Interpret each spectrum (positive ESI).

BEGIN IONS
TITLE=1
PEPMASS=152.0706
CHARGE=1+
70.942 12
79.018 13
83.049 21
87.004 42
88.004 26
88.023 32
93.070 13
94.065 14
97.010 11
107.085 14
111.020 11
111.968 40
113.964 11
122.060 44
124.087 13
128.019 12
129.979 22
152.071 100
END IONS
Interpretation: Ion formula probably C8H10NO2+. Much of the strong signal is not assigned to this ion. It comes off at 64 s.

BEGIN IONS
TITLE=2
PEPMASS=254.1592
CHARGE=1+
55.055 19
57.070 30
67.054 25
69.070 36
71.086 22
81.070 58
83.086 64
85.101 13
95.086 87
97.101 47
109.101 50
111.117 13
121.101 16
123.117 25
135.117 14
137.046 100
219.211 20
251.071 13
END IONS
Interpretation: By mass alone: 135.117 C10H15+, 121.101 C9H13+, 111.117 C8H15+, 109.101 C8H13+, 97.101 C7H13+, 95.086 C7H11+, 85.101 C6H13+, 83.086 C6H11+, 81.070 C6H9+, 71.086 C5H11+, 69.070 C5H9+, 67.054 C5H7+, 57.070 C4H9+, 55.055 C4H7+. No confident formula. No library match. It comes off at 46 s.

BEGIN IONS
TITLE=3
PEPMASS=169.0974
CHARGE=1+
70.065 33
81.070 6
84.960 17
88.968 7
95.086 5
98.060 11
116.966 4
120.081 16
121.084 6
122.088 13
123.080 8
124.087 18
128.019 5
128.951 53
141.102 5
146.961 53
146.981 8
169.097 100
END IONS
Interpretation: Composition C8H13N2O2+; not identified further. This ion alone may not settle the call. It comes off at 46 s.

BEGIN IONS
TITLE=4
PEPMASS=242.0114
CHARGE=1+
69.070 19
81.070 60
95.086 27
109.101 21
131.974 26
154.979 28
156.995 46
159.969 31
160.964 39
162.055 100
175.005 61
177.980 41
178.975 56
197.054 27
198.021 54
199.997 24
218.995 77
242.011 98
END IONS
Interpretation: Losses from the precursor: CO2 to 198.021, SO3 to 162.055. No confident formula. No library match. It comes off at 71 s.

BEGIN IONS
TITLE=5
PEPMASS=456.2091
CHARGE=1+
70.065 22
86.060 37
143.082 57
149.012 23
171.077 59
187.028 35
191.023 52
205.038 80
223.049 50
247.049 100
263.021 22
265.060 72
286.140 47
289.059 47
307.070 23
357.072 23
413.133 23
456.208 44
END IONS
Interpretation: By mass alone: 171.077 C7H11N2O3+, 143.082 C6H11N2O2+, 86.060 C4H8NO+, 70.065 C4H8N+. Possible markers: 70.065 (proline immonium). No confident formula. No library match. It comes off at 35 s.

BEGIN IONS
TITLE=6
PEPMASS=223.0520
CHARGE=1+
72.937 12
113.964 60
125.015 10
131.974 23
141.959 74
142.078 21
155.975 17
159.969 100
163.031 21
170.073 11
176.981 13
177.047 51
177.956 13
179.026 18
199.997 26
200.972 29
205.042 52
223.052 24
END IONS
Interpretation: Composition C12H12ClO2+; not identified further. This ion alone may not settle the call. Much of the strong signal is not assigned to this ion. It comes off at 58 s.

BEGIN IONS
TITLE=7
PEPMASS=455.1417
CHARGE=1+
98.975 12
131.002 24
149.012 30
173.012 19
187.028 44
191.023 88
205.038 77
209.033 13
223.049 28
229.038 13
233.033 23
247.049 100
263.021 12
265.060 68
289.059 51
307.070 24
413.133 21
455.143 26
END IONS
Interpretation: Ranked ion formulas (unconfirmed): C19H27N4O5S2+ (score 0.21, explains 94%). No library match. It comes off at 39 s.

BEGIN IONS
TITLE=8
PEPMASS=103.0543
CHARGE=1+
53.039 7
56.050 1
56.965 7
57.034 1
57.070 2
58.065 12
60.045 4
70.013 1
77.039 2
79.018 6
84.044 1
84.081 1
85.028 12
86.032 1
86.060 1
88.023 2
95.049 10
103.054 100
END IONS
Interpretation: Composition C8H7+; not identified further. May be an in-source fragment. It comes off at 43 s.

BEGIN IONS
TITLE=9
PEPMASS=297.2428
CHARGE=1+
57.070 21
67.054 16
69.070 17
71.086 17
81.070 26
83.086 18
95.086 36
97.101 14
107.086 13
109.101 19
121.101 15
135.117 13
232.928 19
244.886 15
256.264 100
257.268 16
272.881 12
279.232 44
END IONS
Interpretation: Composition C18H33O3+; not identified further. It comes off at 68 s.
Peak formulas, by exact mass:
  57.070: C4H9+
  67.054: C5H7+
  69.070: C5H9+
  71.086: C5H11+
  81.070: C6H9+
  83.086: C6H11+
  95.086: C7H11+
  97.101: C7H13+
  107.086: C8H11+
  109.101: C8H13+
  121.101: C9H13+
  135.117: C10H15+
  279.232: C18H31O2+

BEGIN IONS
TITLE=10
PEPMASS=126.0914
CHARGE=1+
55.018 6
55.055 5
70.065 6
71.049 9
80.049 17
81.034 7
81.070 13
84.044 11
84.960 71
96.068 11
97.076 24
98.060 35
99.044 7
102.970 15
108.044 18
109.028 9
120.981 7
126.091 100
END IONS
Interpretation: Composition C7H12NO+; not identified further. May be an in-source fragment. It comes off at 70 s.

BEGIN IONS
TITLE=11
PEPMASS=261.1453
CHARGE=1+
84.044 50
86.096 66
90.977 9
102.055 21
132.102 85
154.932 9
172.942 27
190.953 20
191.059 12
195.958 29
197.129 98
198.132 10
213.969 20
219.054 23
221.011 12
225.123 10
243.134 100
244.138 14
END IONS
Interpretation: [M+H]+ of C11H20N2O5; a weak lead is Glu-Leu, CC(C)CC(NC(=O)C(N)CCC(=O)O)C(=O)O or something close to it. It comes off at 57 s.
Peak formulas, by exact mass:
  84.044: C4H6NO+
  86.096: C5H12N+
  102.055: C4H8NO2+
  132.102: C6H14NO2+
  197.129: C10H17N2O2+
  225.123: C11H17N2O3+
  243.134: C11H19N2O4+
Structure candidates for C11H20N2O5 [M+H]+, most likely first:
  0.52 Glu-Leu, CC(C)CC(NC(=O)C(N)CCC(=O)O)C(=O)O
  0.06 glutamylisoleucine, CCC(C)C(NC(=O)C(N)CCC(=O)O)C(=O)O
  0.42 something else

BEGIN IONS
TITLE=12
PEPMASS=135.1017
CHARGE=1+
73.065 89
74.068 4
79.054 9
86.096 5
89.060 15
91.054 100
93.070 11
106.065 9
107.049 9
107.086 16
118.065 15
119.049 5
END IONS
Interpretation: Composition C6H15O3+; not identified further. It comes off at 75 s.

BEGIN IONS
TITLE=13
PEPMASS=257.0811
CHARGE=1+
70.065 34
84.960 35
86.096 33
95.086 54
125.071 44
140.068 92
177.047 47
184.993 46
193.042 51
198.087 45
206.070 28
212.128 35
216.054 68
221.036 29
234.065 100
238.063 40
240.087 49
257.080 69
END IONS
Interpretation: By mass alone: 125.071 C6H9N2O+, 86.096 C5H12N+, 70.065 C4H8N+. Possible markers: 86.096 (leucine or isoleucine immonium), 70.065 (proline immonium). No confident formula. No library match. It comes off at 33 s.

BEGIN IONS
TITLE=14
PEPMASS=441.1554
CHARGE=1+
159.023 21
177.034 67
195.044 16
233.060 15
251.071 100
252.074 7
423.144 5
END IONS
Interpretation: Ranked ion formulas (unconfirmed): C21H27N2NaO5P+ (score 0.53, explains 100%). Top candidate: [M+Na]+ of C21H27N2O5P. Assuming C21H27N2NaO5P+: main product ions: 423.144 C21H25N2NaO4P+, 233.060 C16H9O2+, 195.044 C13H7O2+. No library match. It comes off at 38 s.

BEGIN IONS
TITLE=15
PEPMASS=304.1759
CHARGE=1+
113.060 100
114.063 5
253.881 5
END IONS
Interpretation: C14H26NO6+; most likely C14H22O6 as [M+NH4]+. No structure assigned. It comes off at 66 s.
Peak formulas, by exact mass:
  113.060: C6H9O2+
Structure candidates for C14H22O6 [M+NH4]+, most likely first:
  0.61 C=C(C)C(=O)OCCOCCOCCOC(=O)C(=C)C
  0.39 something else

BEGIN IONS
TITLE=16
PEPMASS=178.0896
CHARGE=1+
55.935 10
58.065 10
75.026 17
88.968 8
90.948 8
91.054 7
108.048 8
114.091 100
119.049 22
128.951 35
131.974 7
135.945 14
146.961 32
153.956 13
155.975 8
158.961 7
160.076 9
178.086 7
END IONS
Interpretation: C7H16NO2S+; most likely C7H15NO2S as [M+H]+. No structure assigned. It comes off at 53 s.
Peak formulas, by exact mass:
  58.065: C3H8N+
  75.026: C3H7S+
  88.968: C2HO2S+
  91.054: C7H7+
  108.048: C3H10NOS+
  114.091: C6H12NO+

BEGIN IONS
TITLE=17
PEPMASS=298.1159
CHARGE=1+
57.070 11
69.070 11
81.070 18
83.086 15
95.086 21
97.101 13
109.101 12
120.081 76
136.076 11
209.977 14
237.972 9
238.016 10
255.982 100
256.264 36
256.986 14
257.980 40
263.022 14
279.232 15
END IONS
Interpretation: By mass alone: 136.076 C8H10NO+, 120.081 C8H10N+, 109.101 C8H13+, 97.101 C7H13+, 95.086 C7H11+, 83.086 C6H11+, 81.070 C6H9+, 69.070 C5H9+, 57.070 C4H9+. Possible markers: 120.081 (phenylalanine immonium). No confident formula. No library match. It comes off at 42 s.

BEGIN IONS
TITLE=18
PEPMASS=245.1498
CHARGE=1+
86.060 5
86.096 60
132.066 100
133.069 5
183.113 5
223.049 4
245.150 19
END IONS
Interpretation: [M+H]+ of C11H20N2O4; probably CC(C)CC(N)C(=O)N1CC(O)CC1C(=O)O or a near isomer. It comes off at 36 s.
Peak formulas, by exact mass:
  86.060: C4H8NO+
  86.096: C5H12N+
  132.066: C5H10NO3+
  183.113: C9H15N2O2+
  245.150: C11H21N2O4+ precursor
Structure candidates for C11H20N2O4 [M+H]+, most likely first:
  0.70 CC(C)CC(N)C(=O)N1CC(O)CC1C(=O)O
  0.13 isoleucyl-hydroxyproline, CCC(C)C(N)C(=O)N1CC(O)CC1C(=O)O
  0.17 something else

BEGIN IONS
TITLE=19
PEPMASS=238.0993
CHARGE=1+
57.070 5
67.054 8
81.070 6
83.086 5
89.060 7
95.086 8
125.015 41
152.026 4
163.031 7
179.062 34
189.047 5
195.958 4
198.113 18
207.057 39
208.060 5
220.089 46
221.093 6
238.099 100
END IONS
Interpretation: Likely Ketamine, CNC1(c2ccccc2Cl)CCCCC1=O (C13H16ClNO, [M+H]+). Likely class: Benzene and substituted derivatives. It comes off at 68 s.
Peak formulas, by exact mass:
  57.070: C4H9+
  67.054: C5H7+
  81.070: C6H9+
  83.086: C6H11+
  95.086: C7H11+
  125.015: C7H6Cl+ chlorobenzyl
  152.026: C8H7ClN+
  163.031: C10H8Cl+
  179.062: C11H12Cl+
  189.047: C12H10Cl+
  207.057: C12H12ClO+
  220.089: C13H15ClN+
  238.099: C13H17ClNO+ precursor
Structure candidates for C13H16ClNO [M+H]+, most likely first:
  0.81 Ketamine, CNC1(c2ccccc2Cl)CCCCC1=O
  0.05 1-(2-Chloro-N-methylbenzimidoyl)cyclopentanol, CN=C(c1ccccc1Cl)C1(O)CCCC1
  0.04 1-(2-chlorophenyl)-2-methyliminocyclohexan-1-ol, CN=C1CCCCC1(O)c1ccccc1Cl
  0.10 something else

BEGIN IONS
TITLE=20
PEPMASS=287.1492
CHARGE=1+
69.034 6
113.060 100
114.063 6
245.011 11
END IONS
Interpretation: [M+H]+ of C14H22O6; best candidate, uncertain: C=C(C)C(=O)OCCOCCOCCOC(=O)C(=C)C. A better scan would help confirm this. It comes off at 63 s.
Peak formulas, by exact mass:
  69.034: C4H5O+
  113.060: C6H9O2+
Structure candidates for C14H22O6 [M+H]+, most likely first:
  0.68 C=C(C)C(=O)OCCOCCOCCOC(=O)C(=C)C
  0.32 something else

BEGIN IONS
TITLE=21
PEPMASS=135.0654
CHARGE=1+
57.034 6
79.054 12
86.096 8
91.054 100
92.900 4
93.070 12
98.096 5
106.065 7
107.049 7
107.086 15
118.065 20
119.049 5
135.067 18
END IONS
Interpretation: By mass alone: 57.034 C3H5O+. No confident formula. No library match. It comes off at 46 s.

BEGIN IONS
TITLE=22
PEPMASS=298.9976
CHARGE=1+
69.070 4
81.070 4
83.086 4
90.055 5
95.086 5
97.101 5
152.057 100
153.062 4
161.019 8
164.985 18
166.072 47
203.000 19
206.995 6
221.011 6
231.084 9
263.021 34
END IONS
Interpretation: Losses from the precursor: HCl to 263.021. No confident formula. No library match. It comes off at 40 s.

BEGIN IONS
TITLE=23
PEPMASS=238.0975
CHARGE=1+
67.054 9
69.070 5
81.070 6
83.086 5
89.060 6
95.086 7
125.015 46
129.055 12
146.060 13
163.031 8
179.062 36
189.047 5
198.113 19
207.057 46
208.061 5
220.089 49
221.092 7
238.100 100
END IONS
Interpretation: By mass alone: 95.086 C7H11+, 83.086 C6H11+, 81.070 C6H9+, 69.070 C5H9+, 67.054 C5H7+. No confident formula. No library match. It comes off at 42 s.

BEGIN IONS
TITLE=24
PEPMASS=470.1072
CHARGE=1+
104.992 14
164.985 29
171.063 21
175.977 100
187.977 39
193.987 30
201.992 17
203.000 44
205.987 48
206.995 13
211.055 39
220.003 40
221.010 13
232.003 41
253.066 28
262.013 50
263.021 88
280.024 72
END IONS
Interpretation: Ranked ion formulas (unconfirmed): C15H24N3O12S+ (score 0.50, explains 93%). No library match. It comes off at 38 s.

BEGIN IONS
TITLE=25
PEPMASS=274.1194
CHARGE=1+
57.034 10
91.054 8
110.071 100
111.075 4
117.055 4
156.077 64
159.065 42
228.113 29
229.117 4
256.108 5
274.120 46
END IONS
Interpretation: [M+H]+ of C14H15N3O3; best candidate, uncertain: O=C(Cc1ccccc1)NC(Cc1cnc[nH]1)C(=O)O. Likely class: Carboxylic acids and derivatives. It comes off at 67 s.
Peak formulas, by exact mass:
  57.034: C3H5O+
  91.054: C7H7+
  110.071: C5H8N3+
  117.055: C5H9O3+
  156.077: C6H10N3O2+
  228.113: C13H14N3O+
  256.108: C14H14N3O2+
  274.120: C14H16N3O3+ precursor
Structure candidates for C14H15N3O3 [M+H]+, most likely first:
  0.61 O=C(Cc1ccccc1)NC(Cc1cnc[nH]1)C(=O)O
  0.39 something else

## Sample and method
Organism or sample type: Baboon
Instrument: Q Exactive
Preparation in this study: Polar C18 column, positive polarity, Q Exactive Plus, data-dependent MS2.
Study design: Untargeted LC-MS/MS profiling of baboon blood samples run in positive mode with a pooled QC.
Material: blood
Method: Polar C18, positive polarity, Q Exactive Plus, ddMS2
Project: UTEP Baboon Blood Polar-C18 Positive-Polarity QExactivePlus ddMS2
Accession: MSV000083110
